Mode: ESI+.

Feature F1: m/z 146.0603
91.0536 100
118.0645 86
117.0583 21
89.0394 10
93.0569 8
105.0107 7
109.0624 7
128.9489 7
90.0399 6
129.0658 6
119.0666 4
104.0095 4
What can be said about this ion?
Composition C9H8NO+; not identified further. Likely class: Indoles and derivatives. This scan alone may not settle the call. It comes off at 3.0 min.

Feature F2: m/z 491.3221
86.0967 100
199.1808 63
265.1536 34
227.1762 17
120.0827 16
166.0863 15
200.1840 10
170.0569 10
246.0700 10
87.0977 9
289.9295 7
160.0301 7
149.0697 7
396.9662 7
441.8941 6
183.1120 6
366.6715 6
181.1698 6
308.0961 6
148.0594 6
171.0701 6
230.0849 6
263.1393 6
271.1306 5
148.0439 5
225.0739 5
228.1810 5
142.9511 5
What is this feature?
Ion formula probably C26H43N4O5+. It comes off at 3.0 min.
Possible structures for C26H42N4O5 [M+H]+ (probability): CC(C)CC(N)C(=O)NC(CC(C)C)C(=O)NC(C(=O)NC(Cc1ccccc1)C(=O)O)C(C)C: 9%; CCCC(NC(=O)C(NC(=O)C(N)CC(C)C)C(C)CC)C(=O)NC(Cc1ccccc1)C(=O)O (in silico): 4%; other: 87%

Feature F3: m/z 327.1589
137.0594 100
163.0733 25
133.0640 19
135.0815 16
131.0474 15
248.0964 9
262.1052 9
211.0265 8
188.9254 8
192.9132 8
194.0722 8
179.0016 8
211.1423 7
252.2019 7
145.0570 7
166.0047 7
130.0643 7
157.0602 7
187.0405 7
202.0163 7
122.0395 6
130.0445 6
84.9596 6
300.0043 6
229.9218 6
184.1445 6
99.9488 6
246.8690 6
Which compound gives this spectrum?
Composition C20H23O4+; not identified further. It comes off at 3.1 min.
Possible structures for C20H26O6 [M+H-2H2O]+ (probability): Secoisolariciresinol, COc1cc(CC(CO)C(CO)Cc2ccc(O)c(OC)c2)ccc1O: 27%; COc1ccc(CC(CO)C(CO)Cc2ccc(O)c(OC)c2)cc1O (in silico): 7%; other: 66%

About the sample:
Sample origin: Treponema denticola
Acquired on: maXis
Medium: fecal culture medium with bile salts
Strain: Treponema denticola AL_2
Method: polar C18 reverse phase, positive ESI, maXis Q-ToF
Material: bacterial culture
Time: 72 h anaerobic incubation
Extract: methanol
Study: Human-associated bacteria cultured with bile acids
